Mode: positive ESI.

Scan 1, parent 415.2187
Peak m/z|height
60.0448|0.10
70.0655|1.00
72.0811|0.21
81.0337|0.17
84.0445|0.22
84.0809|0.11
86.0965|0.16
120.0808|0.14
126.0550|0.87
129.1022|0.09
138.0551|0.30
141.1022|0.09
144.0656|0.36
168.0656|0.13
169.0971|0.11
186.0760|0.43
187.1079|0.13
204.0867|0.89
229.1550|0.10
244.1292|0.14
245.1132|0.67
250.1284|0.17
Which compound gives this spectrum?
C18H31N4O7+; most likely C18H30N4O7 as [M+H]+. No structure assigned. Retention time: 27 s.
Fragment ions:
250.1284: C10H20NO6+
245.1132: C10H17N2O5+
244.1292: C10H18N3O4+
229.1550: C11H21N2O3+
204.0867: C8H14NO5+
187.1079: C8H15N2O3+
186.0760: C8H12NO4+
169.0971: C8H13N2O2+
168.0656: C8H10NO3+
144.0656: C6H10NO3+
141.1022: C7H13N2O+
138.0551: C7H8NO2+
129.1022: C6H13N2O+
126.0550: C6H8NO2+
120.0808: C8H10N+
86.0965: C5H12N+
84.0809: C5H10N+
84.0445: C4H6NO+
81.0337: C5H5O+
72.0811: C4H10N+
70.0655: C4H8N+
60.0448: C2H6NO+

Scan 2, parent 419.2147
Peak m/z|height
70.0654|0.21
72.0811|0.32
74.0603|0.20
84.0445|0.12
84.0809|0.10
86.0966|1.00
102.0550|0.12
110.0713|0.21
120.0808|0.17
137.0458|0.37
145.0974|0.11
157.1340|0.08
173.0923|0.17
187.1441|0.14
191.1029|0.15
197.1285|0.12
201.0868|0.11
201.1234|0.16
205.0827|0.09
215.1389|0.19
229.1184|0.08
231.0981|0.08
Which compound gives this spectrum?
C17H31N4O8+; most likely C17H30N4O8 as [M+H]+. No structure assigned. This scan alone may not settle the call. Retention time: 27 s.
Fragment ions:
231.0981: C9H15N2O5+
229.1184: C10H17N2O4+
215.1389: C10H19N2O3+
205.0827: C7H13N2O5+
201.1234: C9H17N2O3+
201.0868: C8H13N2O4+
197.1285: C10H17N2O2+
191.1029: C7H15N2O4+
187.1441: C9H19N2O2+
173.0923: C7H13N2O3+
157.1340: C8H17N2O+
145.0974: C6H13N2O2+
137.0458: C5H5N4O+
120.0808: C8H10N+
110.0713: C5H8N3+
102.0550: C4H8NO2+
86.0966: C5H12N+
84.0809: C5H10N+
84.0445: C4H6NO+
74.0603: C3H8NO+
72.0811: C4H10N+
70.0654: C4H8N+

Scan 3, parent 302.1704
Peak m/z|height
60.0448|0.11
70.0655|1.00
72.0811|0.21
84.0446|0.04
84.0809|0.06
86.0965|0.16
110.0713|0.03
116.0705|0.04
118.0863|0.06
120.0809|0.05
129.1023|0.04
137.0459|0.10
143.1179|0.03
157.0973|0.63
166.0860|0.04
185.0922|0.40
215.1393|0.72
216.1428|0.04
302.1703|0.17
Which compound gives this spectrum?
Likely Ser-Pro-Val, CC(C)C(NC(=O)C1CCCN1C(=O)C(N)CO)C(=O)O or a close isomer (C13H23N3O5, [M+H]+). Class: Carboxylic acids and derivatives. Retention time: 28 s.
Fragment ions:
302.1703: precursor
215.1393: C10H19N2O3+ (C3H5NO2 lost)
185.0922: C8H13N2O3+
157.0973: C7H13N2O2+
129.1023: C6H13N2O+
120.0809: C8H10N+
118.0863: C5H12NO2+
86.0965: C5H12N+
84.0809: C5H10N+
84.0446: C4H6NO+
72.0811: C4H10N+
70.0655: C4H8N+
60.0448: C2H6NO+
Structure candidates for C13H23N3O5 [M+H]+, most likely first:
Ser-Pro-Val, CC(C)C(NC(=O)C1CCCN1C(=O)C(N)CO)C(=O)O, p=71%
other, p=29%

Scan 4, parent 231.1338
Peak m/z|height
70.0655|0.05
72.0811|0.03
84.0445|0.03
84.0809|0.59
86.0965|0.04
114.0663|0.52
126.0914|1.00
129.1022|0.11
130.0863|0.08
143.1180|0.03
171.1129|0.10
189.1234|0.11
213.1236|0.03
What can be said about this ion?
[M+H]+ of C10H18N2O4, probably N,N'-Diacetyl-lysine, CC(=O)NCCCCC(NC(C)=O)C(=O)O. Class: Carboxylic acids and derivatives. Retention time: 28 s.
Fragment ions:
189.1234: C8H17N2O3+ (C2H2O lost)
171.1129: C8H15N2O2+ (C2H4O2 lost)
130.0863: C6H12NO2+
129.1022: C6H13N2O+
126.0914: C7H12NO+
86.0965: C5H12N+
84.0809: C5H10N+
70.0655: C4H8N+
Structure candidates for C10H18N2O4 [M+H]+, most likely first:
N,N'-Diacetyl-lysine, CC(=O)NCCCCC(NC(C)=O)C(=O)O, p=76%
other, p=24%

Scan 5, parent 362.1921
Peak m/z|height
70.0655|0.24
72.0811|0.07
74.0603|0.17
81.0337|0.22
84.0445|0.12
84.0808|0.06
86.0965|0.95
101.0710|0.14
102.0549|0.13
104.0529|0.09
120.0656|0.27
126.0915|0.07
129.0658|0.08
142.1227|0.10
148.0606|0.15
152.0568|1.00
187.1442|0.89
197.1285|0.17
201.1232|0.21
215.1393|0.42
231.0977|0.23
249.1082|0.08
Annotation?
C15H28N3O7+; most likely C15H27N3O7 as [M+H]+. No structure assigned. Class: Polypeptides. Retention time: 29 s.
Fragment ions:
249.1082: C9H17N2O6+
231.0977: C9H15N2O5+
215.1393: C10H19N2O3+
201.1232: C9H17N2O3+
197.1285: C10H17N2O2+
187.1442: C9H19N2O2+
148.0606: C5H10NO4+
142.1227: C8H16NO+
129.0658: C5H9N2O2+
126.0915: C7H12NO+
120.0656: C4H10NO3+
102.0549: C4H8NO2+
101.0710: C4H9N2O+
86.0965: C5H12N+
84.0808: C5H10N+
84.0445: C4H6NO+
81.0337: C5H5O+
74.0603: C3H8NO+
72.0811: C4H10N+
70.0655: C4H8N+
Structure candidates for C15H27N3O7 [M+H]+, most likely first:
Leu-Thr-Glu, CC(C)CC(N)C(=O)NC(C(=O)NC(CCC(=O)O)C(=O)O)C(C)O, p=12%
Ile-Thr-Glu, CCC(C)C(N)C(=O)NC(C(=O)NC(CCC(=O)O)C(=O)O)C(C)O, p=9%
other, p=79%

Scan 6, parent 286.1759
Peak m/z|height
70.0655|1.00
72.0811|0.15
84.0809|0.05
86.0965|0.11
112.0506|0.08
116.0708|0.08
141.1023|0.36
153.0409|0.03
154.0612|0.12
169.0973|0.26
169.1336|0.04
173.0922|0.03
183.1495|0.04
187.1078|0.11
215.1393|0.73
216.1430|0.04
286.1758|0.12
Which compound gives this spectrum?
Tentatively Ala-Pro-Val, CC(N)C(=O)N1CCCC1C(=O)NC(C(=O)O)C(C)C or a related isomer (C13H23N3O4, [M+H]+). Retention time: 29 s.
Fragment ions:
286.1758: precursor
215.1393: C10H19N2O3+ (C3H5NO lost)
187.1078: C8H15N2O3+ (C5H9NO lost)
169.1336: C9H17N2O+
169.0973: C8H13N2O2+
154.0612: C6H8N3O2+
141.1023: C7H13N2O+
116.0708: C5H10NO2+
112.0506: C4H6N3O+
86.0965: C5H12N+
84.0809: C5H10N+
72.0811: C4H10N+
70.0655: C4H8N+
Structure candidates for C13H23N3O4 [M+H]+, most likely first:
Ala-Pro-Val, CC(N)C(=O)N1CCCC1C(=O)NC(C(=O)O)C(C)C, p=63%
other, p=37%

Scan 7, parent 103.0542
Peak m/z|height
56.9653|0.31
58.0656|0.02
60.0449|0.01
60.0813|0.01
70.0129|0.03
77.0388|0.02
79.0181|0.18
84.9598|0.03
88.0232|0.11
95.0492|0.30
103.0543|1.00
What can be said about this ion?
Tentative composition C8H7+. Possibly formed in the source. Retention time: 29 s.

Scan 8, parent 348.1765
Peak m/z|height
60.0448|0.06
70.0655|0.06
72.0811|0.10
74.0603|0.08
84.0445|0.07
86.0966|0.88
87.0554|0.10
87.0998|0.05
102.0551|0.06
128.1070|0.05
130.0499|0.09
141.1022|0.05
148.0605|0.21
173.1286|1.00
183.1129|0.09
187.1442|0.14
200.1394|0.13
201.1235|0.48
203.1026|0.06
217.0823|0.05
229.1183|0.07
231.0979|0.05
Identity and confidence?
C14H26N3O7+; most likely C14H25N3O7 as [M+H]+. No structure assigned. Class: Polypeptides. Retention time: 30 s.
Fragment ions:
231.0979: C9H15N2O5+
229.1183: C10H17N2O4+
217.0823: C8H13N2O5+
203.1026: C8H15N2O4+
201.1235: C9H17N2O3+
200.1394: C9H18N3O2+
187.1442: C9H19N2O2+
183.1129: C9H15N2O2+
173.1286: C8H17N2O2+
148.0605: C5H10NO4+
141.1022: C7H13N2O+
130.0499: C5H8NO3+
128.1070: C7H14NO+
102.0551: C4H8NO2+
87.0554: C3H7N2O+
86.0966: C5H12N+
84.0445: C4H6NO+
74.0603: C3H8NO+
72.0811: C4H10N+
70.0655: C4H8N+
60.0448: C2H6NO+
Structure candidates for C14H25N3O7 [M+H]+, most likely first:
Leu-Ser-Glu, CC(C)CC(N)C(=O)NC(CO)C(=O)NC(CCC(=O)O)C(=O)O, p=17%
other, p=83%

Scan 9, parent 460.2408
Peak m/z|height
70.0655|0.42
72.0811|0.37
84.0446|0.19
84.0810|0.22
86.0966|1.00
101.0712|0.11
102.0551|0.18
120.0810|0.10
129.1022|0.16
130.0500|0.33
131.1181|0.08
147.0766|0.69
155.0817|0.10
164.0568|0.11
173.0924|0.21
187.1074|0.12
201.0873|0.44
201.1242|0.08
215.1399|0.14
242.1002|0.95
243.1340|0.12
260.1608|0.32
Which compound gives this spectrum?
C19H34N5O8+; most likely C19H33N5O8 as [M+H]+. No structure assigned. Retention time: 31 s.
Fragment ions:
260.1608: C11H22N3O4+
243.1340: C11H19N2O4+
215.1399: C10H19N2O3+
201.1242: C9H17N2O3+
201.0873: C8H13N2O4+
187.1074: C8H15N2O3+
173.0924: C7H13N2O3+
164.0568: C6H6N5O+
155.0817: C7H11N2O2+
147.0766: C5H11N2O3+
131.1181: C6H15N2O+
130.0500: C5H8NO3+
129.1022: C6H13N2O+
120.0810: C8H10N+
102.0551: C4H8NO2+
101.0712: C4H9N2O+
86.0966: C5H12N+
84.0810: C5H10N+
84.0446: C4H6NO+
72.0811: C4H10N+
70.0655: C4H8N+

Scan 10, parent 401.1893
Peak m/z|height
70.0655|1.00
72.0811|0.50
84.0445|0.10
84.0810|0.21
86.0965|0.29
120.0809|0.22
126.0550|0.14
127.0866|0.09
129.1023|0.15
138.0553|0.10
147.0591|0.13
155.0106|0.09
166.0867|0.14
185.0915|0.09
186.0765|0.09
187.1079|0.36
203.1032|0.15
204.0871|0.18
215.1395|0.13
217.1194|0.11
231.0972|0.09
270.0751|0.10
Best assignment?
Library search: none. No formula scored well. Fragments with one fitting formula: 166.0867 C9H12NO2+, 138.0553 C7H8NO2+, 129.1023 C6H13N2O+, 127.0866 C6H11N2O+, 126.0550 C6H8NO2+, 120.0809 C8H10N+, 86.0965 C5H12N+, 84.0810 C5H10N+, 84.0445 C4H6NO+, 72.0811 C4H10N+, 70.0655 C4H8N+. Retention time: 31 s.

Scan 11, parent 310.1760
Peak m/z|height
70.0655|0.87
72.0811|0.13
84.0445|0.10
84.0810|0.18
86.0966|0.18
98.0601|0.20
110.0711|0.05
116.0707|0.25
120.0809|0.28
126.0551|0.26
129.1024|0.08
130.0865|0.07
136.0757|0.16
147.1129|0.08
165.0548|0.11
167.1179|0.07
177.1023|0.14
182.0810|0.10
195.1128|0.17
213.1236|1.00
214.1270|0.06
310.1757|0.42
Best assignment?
Tentatively Pro-Pro-Pro, O=C(O)C1CCCN1C(=O)C1CCCN1C(=O)C1CCCN1 or a related isomer (C15H23N3O4, [M+H]+). Class: Polypeptides. Retention time: 32 s.
Fragment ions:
310.1757: precursor
213.1236: C10H17N2O3+ (C5H7NO lost)
195.1128: C10H15N2O2+
182.0810: C9H12NO3+
177.1023: C10H13N2O+
167.1179: C9H15N2O+
165.0548: C9H9O3+
147.1129: C6H15N2O2+
136.0757: C8H10NO+
130.0865: C6H12NO2+
129.1024: C6H13N2O+
126.0551: C6H8NO2+
120.0809: C8H10N+
116.0707: C5H10NO2+
110.0711: C5H8N3+
98.0601: C5H8NO+
86.0966: C5H12N+
84.0810: C5H10N+
84.0445: C4H6NO+
72.0811: C4H10N+
70.0655: C4H8N+
Structure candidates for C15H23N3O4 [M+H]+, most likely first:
Pro-Pro-Pro, O=C(O)C1CCCN1C(=O)C1CCCN1C(=O)C1CCCN1, p=61%
other, p=39%

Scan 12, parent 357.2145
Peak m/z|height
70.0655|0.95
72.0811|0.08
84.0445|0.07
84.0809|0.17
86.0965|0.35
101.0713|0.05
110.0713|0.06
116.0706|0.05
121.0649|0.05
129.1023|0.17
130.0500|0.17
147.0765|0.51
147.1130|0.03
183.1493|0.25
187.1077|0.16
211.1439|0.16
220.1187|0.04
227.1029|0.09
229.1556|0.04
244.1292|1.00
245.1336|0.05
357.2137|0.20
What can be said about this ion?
Tentatively Ile-Pro-Gln, CCC(C)C(N)C(=O)N1CCCC1C(=O)NC(CCC(N)=O)C(=O)O or a related isomer (C16H28N4O5, [M+H]+). Retention time: 32 s.
Fragment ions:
357.2137: precursor
244.1292: C10H18N3O4+
227.1029: C10H15N2O4+
211.1439: C11H19N2O2+
187.1077: C8H15N2O3+
183.1493: C10H19N2O+
147.0765: C5H11N2O3+
130.0500: C5H8NO3+
129.1023: C6H13N2O+
121.0649: C8H9O+
116.0706: C5H10NO2+
110.0713: C5H8N3+
101.0713: C4H9N2O+
86.0965: C5H12N+
84.0809: C5H10N+
84.0445: C4H6NO+
72.0811: C4H10N+
70.0655: C4H8N+
Structure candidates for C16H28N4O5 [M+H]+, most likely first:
Leu-Pro-Gln, CC(C)CC(N)C(=O)N1CCCC1C(=O)NC(CCC(N)=O)C(=O)O, p=15%
Ile-Pro-Gln, CCC(C)C(N)C(=O)N1CCCC1C(=O)NC(CCC(N)=O)C(=O)O, p=12%
other, p=73%

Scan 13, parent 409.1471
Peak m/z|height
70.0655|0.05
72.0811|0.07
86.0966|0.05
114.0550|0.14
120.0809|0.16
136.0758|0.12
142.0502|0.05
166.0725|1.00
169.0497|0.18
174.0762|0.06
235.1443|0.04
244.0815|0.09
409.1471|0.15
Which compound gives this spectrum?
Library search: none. Formula candidates: C16H21N6O7+, score 0.45. Fragments with one fitting formula: 166.0725 C6H8N5O+, 136.0758 C8H10NO+, 120.0809 C8H10N+, 114.0550 C5H8NO2+, 72.0811 C4H10N+, 70.0655 C4H8N+. Retention time: 34 s.

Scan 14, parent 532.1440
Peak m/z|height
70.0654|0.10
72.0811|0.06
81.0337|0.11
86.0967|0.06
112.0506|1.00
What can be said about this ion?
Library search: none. No formula scored well. Fragments with one fitting formula: 112.0506 C4H6N3O+, 86.0967 C5H12N+, 81.0337 C5H5O+, 72.0811 C4H10N+, 70.0654 C4H8N+. Retention time: 34 s.

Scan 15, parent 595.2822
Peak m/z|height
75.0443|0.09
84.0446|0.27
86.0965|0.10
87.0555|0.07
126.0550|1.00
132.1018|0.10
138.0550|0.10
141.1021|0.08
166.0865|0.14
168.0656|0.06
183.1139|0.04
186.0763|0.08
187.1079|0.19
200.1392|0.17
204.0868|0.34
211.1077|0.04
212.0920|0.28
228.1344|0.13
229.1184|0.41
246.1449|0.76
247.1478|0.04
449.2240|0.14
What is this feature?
C24H43N4O13+; most likely C24H42N4O13 as [M+H]+. No structure assigned. Retention time: 35 s.
Fragment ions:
449.2240: C18H33N4O9+
246.1449: C10H20N3O4+
229.1184: C10H17N2O4+
228.1344: C10H18N3O3+
212.0920: C10H14NO4+
204.0868: C8H14NO5+
200.1392: C9H18N3O2+
187.1079: C8H15N2O3+
186.0763: C8H12NO4+
168.0656: C8H10NO3+
166.0865: C9H12NO2+
141.1021: C7H13N2O+
138.0550: C7H8NO2+
132.1018: C6H14NO2+
126.0550: C6H8NO2+
87.0555: C3H7N2O+
86.0965: C5H12N+
84.0446: C4H6NO+
75.0443: C3H7O2+

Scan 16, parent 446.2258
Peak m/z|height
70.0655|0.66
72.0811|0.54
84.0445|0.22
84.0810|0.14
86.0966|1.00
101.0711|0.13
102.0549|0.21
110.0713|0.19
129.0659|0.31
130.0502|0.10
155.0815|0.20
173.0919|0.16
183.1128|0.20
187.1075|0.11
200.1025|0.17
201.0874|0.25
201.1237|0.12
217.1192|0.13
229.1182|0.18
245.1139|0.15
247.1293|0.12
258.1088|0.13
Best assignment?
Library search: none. No formula scored well. Fragments with one fitting formula: 173.0919 C7H13N2O3+, 155.0815 C7H11N2O2+, 130.0502 C5H8NO3+, 129.0659 C5H9N2O2+, 110.0713 C5H8N3+, 102.0549 C4H8NO2+, 101.0711 C4H9N2O+, 86.0966 C5H12N+, 84.0810 C5H10N+, 84.0445 C4H6NO+, 72.0811 C4H10N+, 70.0655 C4H8N+. Retention time: 35 s.

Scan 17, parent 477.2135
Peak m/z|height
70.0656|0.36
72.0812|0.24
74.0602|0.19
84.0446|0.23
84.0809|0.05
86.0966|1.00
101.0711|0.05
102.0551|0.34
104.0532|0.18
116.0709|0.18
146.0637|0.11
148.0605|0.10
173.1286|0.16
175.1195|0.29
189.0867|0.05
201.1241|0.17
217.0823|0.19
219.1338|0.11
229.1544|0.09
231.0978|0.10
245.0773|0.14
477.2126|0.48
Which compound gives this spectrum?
C18H33N6O7S+; most likely C18H32N6O7S as [M+H]+. No structure assigned. Class: Polypeptides. Retention time: 36 s.
Fragment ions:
477.2126: precursor
231.0978: C9H15N2O5+
229.1544: C11H21N2O3+
219.1338: C9H19N2O4+
217.0823: C8H13N2O5+
201.1241: C9H17N2O3+
189.0867: C7H13N2O4+
175.1195: C6H15N4O2+
173.1286: C8H17N2O2+
148.0605: C5H10NO4+
146.0637: C6H12NOS+
116.0709: C5H10NO2+
104.0532: C4H10NS+
102.0551: C4H8NO2+
101.0711: C4H9N2O+
86.0966: C5H12N+
84.0809: C5H10N+
84.0446: C4H6NO+
74.0602: C3H8NO+
72.0812: C4H10N+
70.0656: C4H8N+
Structure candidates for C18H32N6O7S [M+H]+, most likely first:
CSCCC(NC(C)=O)C(=O)NC(CCC(=O)O)C(=O)NC(CCCNC(=N)N)C(=O)O (in silico), p=19%
other, p=81%

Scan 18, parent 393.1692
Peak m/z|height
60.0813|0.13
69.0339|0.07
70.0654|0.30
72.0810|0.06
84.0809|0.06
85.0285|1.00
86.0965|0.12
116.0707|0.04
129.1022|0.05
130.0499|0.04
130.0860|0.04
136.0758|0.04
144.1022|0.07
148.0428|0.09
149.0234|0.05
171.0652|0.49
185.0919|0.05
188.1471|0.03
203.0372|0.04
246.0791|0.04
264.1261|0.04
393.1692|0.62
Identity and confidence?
C16H29N2O7S+; most likely C16H28N2O7S as [M+H]+. No structure assigned. Class: Carboxylic acids and derivatives. This scan alone may not settle the call. Retention time: 36 s.
Fragment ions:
393.1692: precursor
185.0919: C8H13N2O3+
171.0652: C8H11O4+
149.0234: C8H5O3+
148.0428: C5H10NO2S+
144.1022: C7H14NO2+
130.0860: C6H12NO2+
130.0499: C5H8NO3+
129.1022: C6H13N2O+
116.0707: C5H10NO2+
86.0965: C5H12N+
85.0285: C4H5O2+
84.0809: C5H10N+
72.0810: C4H10N+
70.0654: C4H8N+
69.0339: C4H5O+
60.0813: C3H10N+
Structure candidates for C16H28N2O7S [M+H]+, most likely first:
CC(=O)NC(CSC(C)CC(=O)OC(CC(=O)[O-])C[N+](C)(C)C)C(=O)O (in silico), p=11%
CC(=O)NC(CSCC(C)C(=O)OC(CC(=O)[O-])C[N+](C)(C)C)C(=O)O (in silico), p=3%
other, p=86%

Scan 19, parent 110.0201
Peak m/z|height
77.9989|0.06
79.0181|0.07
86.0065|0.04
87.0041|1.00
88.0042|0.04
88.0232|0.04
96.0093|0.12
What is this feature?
Reads as magnesium adduct ion (MgC2H7O2Na+). Retention time: 38 s.

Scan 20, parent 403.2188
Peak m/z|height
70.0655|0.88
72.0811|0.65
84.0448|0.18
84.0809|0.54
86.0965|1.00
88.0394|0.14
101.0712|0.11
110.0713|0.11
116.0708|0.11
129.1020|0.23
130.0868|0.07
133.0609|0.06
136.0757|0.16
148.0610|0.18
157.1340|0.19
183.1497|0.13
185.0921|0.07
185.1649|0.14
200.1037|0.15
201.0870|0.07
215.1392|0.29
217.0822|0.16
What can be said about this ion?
Tentative composition C17H31N4O7+. Retention time: 39 s.
Fragment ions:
217.0822: C8H13N2O5+
215.1392: C10H19N2O3+
201.0870: C8H13N2O4+
200.1037: C8H14N3O3+
185.1649: C10H21N2O+
185.0921: C8H13N2O3+
183.1497: C10H19N2O+
157.1340: C8H17N2O+
148.0610: C5H10NO4+
136.0757: C8H10NO+
133.0609: C4H9N2O3+
130.0868: C6H12NO2+
129.1020: C6H13N2O+
116.0708: C5H10NO2+
110.0713: C5H8N3+
101.0712: C4H9N2O+
88.0394: C3H6NO2+
86.0965: C5H12N+
84.0809: C5H10N+
84.0448: C4H6NO+
72.0811: C4H10N+
70.0655: C4H8N+

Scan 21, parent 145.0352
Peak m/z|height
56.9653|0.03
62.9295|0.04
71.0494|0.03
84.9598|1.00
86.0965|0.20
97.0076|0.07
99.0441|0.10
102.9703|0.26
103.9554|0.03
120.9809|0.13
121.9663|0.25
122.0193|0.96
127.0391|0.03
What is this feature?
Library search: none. No formula scored well. Fragments with one fitting formula: 99.0441 C5H7O2+. Retention time: 40 s.

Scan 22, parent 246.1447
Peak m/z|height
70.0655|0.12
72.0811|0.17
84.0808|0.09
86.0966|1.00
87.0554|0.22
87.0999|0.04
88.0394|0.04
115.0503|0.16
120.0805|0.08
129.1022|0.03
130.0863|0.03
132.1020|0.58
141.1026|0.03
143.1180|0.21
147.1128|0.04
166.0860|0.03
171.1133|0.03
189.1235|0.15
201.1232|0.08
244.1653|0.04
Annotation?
Tentatively Gly-Gly-Leu, CC(C)CC(NC(=O)CNC(=O)CN)C(=O)O or a related isomer (C10H19N3O4, [M+H]+). Class: Carboxylic acids and derivatives. Retention time: 40 s.
Fragment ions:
201.1232: C9H17N2O3+ (CH3NO lost)
189.1235: C8H17N2O3+ (C2H3NO lost)
147.1128: C6H15N2O2+ (C4H5NO2 lost)
143.1180: C7H15N2O+
132.1020: C6H14NO2+
120.0805: C8H10N+
115.0503: C4H7N2O2+
87.0554: C3H7N2O+
86.0966: C5H12N+
84.0808: C5H10N+
72.0811: C4H10N+
70.0655: C4H8N+
Structure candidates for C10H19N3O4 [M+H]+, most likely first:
Gly-Gly-Leu, CC(C)CC(NC(=O)CNC(=O)CN)C(=O)O, p=59%
Gly-Gly-Ile, CCC(C)C(NC(=O)CNC(=O)CN)C(=O)O, p=4%
other, p=37%
